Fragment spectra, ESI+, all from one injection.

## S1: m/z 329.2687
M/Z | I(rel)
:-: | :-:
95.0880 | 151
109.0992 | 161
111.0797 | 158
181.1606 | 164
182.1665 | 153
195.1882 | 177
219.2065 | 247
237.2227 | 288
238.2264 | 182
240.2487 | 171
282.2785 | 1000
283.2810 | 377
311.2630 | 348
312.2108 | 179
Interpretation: Best ion formula, uncertain: C19H37O4+. A better scan would help confirm this. Much of the strong signal is not assigned to this ion. It comes off at 408 s.

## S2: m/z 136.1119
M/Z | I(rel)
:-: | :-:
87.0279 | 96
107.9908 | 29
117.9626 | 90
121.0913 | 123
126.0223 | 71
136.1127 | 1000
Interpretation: Best ion formula, uncertain: C9H14N+. A better scan would help confirm this. It comes off at 311 s.

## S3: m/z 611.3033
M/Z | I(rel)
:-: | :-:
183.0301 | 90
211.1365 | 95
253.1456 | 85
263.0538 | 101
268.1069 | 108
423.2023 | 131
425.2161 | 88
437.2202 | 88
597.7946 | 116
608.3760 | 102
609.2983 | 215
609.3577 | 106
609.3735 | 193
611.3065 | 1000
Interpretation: Ion formula C29H48NaO12+; adduct and structure open. Another ion of the same compound would help confirm this. It comes off at 307 s.

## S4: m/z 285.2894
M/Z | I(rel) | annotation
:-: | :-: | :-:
86.1022 | 48 | 
101.0634 | 48 | 
108.0509 | 50 | 
110.9792 | 41 | 
182.1694 | 40 | 
203.0061 | 49 | 
231.0564 | 45 | 
240.0732 | 49 | 
240.2329 | 568 | C15H30NO+ (C2H7N lost)
241.2327 | 63 | 
249.0696 | 60 | 
268.2011 | 45 | 
283.7188 | 47 | 
285.2891 | 1000 | C17H37N2O+ precursor
Interpretation: Best ion formula, uncertain: C17H37N2O+. A better scan would help confirm this. Estimated probability 0.72. It comes off at 282 s.
Structure candidates for C17H36N2O [M+H]+, most likely first: N-[2-(dimethylamino)ethyl]tridecanamide, CCCCCCCCCCCCC(=O)NCCN(C)C 7%; N-[3-(Dimethylamino)propyl]dodecanamide, CCCCCCCCCCCC(=O)NCCCN(C)C 4%; other 89%

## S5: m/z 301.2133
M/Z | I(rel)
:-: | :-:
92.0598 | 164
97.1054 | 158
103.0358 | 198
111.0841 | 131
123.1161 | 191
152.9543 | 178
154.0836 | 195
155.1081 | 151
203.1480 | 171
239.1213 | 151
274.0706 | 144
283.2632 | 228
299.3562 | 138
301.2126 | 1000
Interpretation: Ion formula C18H30NaO2+; adduct and structure open. Another ion of the same compound would help confirm this. Much of the strong signal is not assigned to this ion. It comes off at 426 s.

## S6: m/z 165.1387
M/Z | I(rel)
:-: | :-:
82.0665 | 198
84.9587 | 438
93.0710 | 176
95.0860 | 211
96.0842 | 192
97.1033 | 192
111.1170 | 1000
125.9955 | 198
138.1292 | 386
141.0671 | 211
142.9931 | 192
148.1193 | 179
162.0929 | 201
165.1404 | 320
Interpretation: Best ion formula, uncertain: C10H17N2+. A better scan would help confirm this. It comes off at 263 s.

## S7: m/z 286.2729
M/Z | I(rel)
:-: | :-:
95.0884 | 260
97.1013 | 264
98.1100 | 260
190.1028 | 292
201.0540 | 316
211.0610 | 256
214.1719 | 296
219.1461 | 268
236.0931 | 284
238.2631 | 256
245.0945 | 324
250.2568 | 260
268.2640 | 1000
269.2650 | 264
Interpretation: Best ion formula, uncertain: C17H36NO2+. Much of the strong signal is not assigned to this ion. It comes off at 315 s.

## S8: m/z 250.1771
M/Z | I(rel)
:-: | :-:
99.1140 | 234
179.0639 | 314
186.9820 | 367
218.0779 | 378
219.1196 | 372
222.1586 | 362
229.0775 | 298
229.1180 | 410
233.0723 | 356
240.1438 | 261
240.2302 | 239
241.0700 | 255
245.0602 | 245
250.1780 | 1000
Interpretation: Best ion formula, uncertain: C15H24NO2+. A better scan would help confirm this. Much of the strong signal is not assigned to this ion. It comes off at 267 s.

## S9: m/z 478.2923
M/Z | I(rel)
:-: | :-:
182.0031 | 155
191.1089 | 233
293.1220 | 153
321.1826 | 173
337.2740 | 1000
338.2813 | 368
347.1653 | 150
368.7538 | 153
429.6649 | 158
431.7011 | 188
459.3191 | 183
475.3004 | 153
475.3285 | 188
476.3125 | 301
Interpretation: Probably LPE 18:2, C23H44NO7P, as [M+H]+. It comes off at 333 s.

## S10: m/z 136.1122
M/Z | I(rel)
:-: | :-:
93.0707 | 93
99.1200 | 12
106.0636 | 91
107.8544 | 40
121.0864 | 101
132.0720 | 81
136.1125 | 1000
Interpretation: Best ion formula, uncertain: C9H14N+. It comes off at 395 s.

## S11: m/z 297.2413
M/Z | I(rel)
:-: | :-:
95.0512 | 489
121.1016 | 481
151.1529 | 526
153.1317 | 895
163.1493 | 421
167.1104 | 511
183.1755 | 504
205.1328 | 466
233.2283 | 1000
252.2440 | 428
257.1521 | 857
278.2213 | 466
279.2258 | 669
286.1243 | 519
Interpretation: Best ion formula, uncertain: C18H33O3+. Much of the strong signal is not assigned to this ion. It comes off at 397 s.

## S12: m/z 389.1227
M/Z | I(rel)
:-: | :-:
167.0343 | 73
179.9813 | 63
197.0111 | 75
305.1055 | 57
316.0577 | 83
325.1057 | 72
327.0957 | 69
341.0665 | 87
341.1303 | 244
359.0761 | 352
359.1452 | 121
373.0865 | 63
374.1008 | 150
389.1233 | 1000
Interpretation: Best ion formula, uncertain: C20H21O8+. It comes off at 317 s.

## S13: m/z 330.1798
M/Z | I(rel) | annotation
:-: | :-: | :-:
105.0741 | 31 | 
106.0843 | 27 | 
135.1110 | 26 | 
177.0267 | 65 | C4H11NaO4P+ (C10H19N lost)
233.0926 | 146 | 
251.1106 | 42 | 
253.0760 | 33 | 
289.1556 | 1000 | 
289.2909 | 37 | 
290.1590 | 157 | 
307.1646 | 68 | 
308.1581 | 31 | 
313.2179 | 38 | 
328.3532 | 34 | 
Interpretation: Best ion formula, uncertain: C14H30NNaO4P+. Another ion of the same compound would help confirm this. Estimated probability 0.67. It comes off at 350 s.

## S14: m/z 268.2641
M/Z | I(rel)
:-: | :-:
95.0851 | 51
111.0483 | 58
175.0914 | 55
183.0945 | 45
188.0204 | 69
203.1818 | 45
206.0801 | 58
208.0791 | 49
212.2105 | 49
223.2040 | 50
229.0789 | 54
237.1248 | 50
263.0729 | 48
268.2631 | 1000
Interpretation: Best ion formula, uncertain: C17H34NO+. Another ion of the same compound would help confirm this. It comes off at 312 s.

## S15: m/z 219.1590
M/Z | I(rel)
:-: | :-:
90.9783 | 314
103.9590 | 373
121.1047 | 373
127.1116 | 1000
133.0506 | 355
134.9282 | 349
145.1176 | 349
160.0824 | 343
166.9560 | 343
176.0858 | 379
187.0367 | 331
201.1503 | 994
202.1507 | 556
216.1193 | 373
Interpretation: A weak lead: MG 8:0, C11H22O4, [M+H]+. Much of the strong signal is not assigned to this ion. It comes off at 256 s.

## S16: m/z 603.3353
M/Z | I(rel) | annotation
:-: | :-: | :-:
125.0936 | 252 | 
171.1021 | 367 | C9H15O3+
227.1287 | 778 | C12H19O4+
228.1308 | 344 | 
230.2517 | 327 | 
311.1295 | 240 | C19H19O4+
397.2215 | 850 | C21H33O7+
415.2374 | 1000 | 
567.3185 | 461 | C30H47O10+ (2 H2O lost)
568.3255 | 238 | 
585.3293 | 839 | C30H49O11+ (H2O lost)
586.3283 | 334 | 
601.2559 | 263 | 
601.3472 | 318 | 
Interpretation: Ion formula C30H51O12+; adduct and structure open. Estimated probability 0.99. It comes off at 318 s.

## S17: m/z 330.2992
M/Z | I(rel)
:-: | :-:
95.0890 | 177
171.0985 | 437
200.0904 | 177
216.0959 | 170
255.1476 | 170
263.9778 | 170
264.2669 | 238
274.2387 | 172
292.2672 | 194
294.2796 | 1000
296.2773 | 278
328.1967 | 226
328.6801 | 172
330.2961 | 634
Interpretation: Best ion formula, uncertain: C19H40NO3+. Much of the strong signal is not assigned to this ion. It comes off at 307 s.

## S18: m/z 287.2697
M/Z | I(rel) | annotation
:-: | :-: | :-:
83.0893 | 93 | 
165.0560 | 87 | 
180.0215 | 82 | 
192.1088 | 121 | 
226.2178 | 1000 | C14H28NO+ (C2H7NO lost)
227.2180 | 243 | 
228.2185 | 96 | 
233.0879 | 150 | 
243.1048 | 96 | 
267.0587 | 94 | 
270.2440 | 129 | C16H32NO2+ (NH3 lost)
271.1626 | 86 | 
271.2299 | 93 | 
287.2700 | 674 | C16H35N2O2+ precursor
Interpretation: Best ion formula, uncertain: C16H35N2O2+. Estimated probability 0.54. It comes off at 270 s.

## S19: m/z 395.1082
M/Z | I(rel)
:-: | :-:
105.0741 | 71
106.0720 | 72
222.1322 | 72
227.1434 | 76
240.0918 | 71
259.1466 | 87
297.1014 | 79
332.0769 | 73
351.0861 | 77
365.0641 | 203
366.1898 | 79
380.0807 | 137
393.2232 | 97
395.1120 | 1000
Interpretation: Best ion formula, uncertain: C20H20NaO7+. A better scan would help confirm this. It comes off at 269 s.

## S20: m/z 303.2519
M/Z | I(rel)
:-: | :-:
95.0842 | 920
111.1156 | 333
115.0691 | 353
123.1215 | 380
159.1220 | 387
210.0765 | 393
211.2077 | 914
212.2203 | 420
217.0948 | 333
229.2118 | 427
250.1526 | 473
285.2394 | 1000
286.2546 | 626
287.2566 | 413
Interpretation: Probably MG 14:0, C17H34O4, as [M+H]+. Much of the strong signal is not assigned to this ion. It comes off at 396 s.

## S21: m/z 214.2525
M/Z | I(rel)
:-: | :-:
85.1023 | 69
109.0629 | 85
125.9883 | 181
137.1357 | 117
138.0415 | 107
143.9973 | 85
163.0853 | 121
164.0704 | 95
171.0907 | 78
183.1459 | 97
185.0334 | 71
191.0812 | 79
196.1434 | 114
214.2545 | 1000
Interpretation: Best ion formula, uncertain: C14H32N+. It comes off at 307 s.

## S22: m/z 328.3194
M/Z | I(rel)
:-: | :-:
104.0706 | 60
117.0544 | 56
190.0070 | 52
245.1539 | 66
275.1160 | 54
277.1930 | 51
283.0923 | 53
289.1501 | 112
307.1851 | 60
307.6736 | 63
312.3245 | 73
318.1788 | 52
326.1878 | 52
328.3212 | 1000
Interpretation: Best ion formula, uncertain: C20H42NO2+. A better scan would help confirm this. It comes off at 371 s.

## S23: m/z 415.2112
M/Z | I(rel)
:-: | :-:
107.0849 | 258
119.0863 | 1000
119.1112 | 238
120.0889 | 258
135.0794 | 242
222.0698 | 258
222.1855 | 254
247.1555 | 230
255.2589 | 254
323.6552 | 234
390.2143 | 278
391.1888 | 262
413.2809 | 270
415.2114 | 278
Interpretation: Best ion formula, uncertain: C24H31O6+. A better scan would help confirm this. Much of the strong signal is not assigned to this ion. It comes off at 319 s.

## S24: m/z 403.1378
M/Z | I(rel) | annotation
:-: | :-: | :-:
211.0296 | 133 | 
230.0832 | 110 | 
251.0788 | 108 | C9H15O8+ (C12H8 lost)
301.0787 | 227 | 
312.0597 | 139 | 
313.0721 | 133 | C17H13O6+ (C4H10O2 lost)
330.0741 | 162 | 
355.0765 | 122 | 
371.0674 | 105 | 
373.0916 | 1000 | C19H17O8+ (C2H6 lost)
374.0941 | 191 | 
375.0939 | 116 | 
388.1149 | 282 | 
403.1389 | 765 | C21H23O8+ precursor
Interpretation: Ion C21H23O8+, likely [M+H]+ of C21H22O8; structure open. Likely class: Flavonoids. Estimated probability 0.70. It comes off at 304 s.
Structure candidates for C21H22O8 [M+H]+, most likely first: Nobiletin, COc1ccc(-c2cc(=O)c3c(OC)c(OC)c(OC)c(OC)c3o2)cc1OC 13%; COc1ccc(OC)c(-c2cc(=O)c3c(OC)c(OC)c(OC)c(OC)c3o2)c1 10%; Hexamethylquercetagetin, COc1ccc(-c2oc3cc(OC)c(OC)c(OC)c3c(=O)c2OC)cc1OC 8%; other 69%

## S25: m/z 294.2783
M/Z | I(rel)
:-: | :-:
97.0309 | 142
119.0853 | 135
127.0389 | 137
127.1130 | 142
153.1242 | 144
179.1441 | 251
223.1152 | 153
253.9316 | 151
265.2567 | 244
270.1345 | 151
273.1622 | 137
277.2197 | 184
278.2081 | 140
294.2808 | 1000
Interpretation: Best ion formula, uncertain: C19H36NO+. Much of the strong signal is not assigned to this ion. It comes off at 326 s.

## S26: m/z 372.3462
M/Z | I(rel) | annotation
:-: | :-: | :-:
107.0668 | 25 | 
119.0873 | 21 | 
121.1070 | 21 | 
139.1145 | 20 | 
147.0774 | 22 | 
163.0854 | 20 | 
199.0192 | 26 | 
283.2197 | 28 | 
283.2636 | 1000 | C18H35O2+ (C4H11NO lost)
284.2667 | 227 | 
285.2721 | 36 | 
337.2980 | 21 | 
338.0807 | 20 | 
372.3477 | 733 | C22H46NO3+ precursor
Interpretation: Ion formula C22H46NO3+; adduct and structure open. A better scan would help confirm this. Estimated probability 0.97. It comes off at 373 s.

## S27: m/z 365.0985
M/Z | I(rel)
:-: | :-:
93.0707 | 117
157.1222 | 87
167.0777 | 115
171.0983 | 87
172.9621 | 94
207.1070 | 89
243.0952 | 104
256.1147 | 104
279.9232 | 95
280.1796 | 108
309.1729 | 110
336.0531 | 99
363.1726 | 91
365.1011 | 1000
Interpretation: Ion formula C19H18NaO6+; adduct and structure open. Another ion of the same compound would help confirm this. It comes off at 272 s.

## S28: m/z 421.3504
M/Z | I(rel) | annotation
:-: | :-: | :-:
89.0609 | 561 | 
99.1182 | 433 | C7H15+
117.0921 | 224 | C6H13O2+
127.1466 | 283 | C9H19+
133.0871 | 695 | 
177.1113 | 324 | 
177.1439 | 262 | 
239.1509 | 726 | C10H23O6+ (C13H26 lost)
339.2879 | 981 | C21H39O3+ (C2H10O3 lost)
340.2861 | 315 | 
340.3334 | 271 | 
377.3242 | 308 | C21H45O5+ (C2H4O lost)
419.2649 | 246 | 
421.3539 | 1000 | C23H49O6+ precursor
Interpretation: Best ion formula, uncertain: C23H49O6+. Estimated probability 0.57. It comes off at 425 s.
Structure candidates for C23H48O6 [M+H]+, most likely first: 2-[2-[2-[2-(2-tridecoxyethoxy)ethoxy]ethoxy]ethoxy]ethanol, CCCCCCCCCCCCCOCCOCCOCCOCCOCCO 30%; other 70%

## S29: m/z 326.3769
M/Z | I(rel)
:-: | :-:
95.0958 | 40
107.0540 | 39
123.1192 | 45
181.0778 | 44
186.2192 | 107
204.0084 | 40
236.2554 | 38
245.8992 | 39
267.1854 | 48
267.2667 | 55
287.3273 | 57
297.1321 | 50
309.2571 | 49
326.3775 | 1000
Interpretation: Best ion formula, uncertain: C22H48N+. A better scan would help confirm this. It comes off at 399 s.

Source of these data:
Sample origin: Homo sapiens
Instrument: maXis
Time: 4 months after first collection (Time2)
Extract: ethanol-water (1:1)
Material: hand skin swab
Method: maXis Impact, ESI positive
Data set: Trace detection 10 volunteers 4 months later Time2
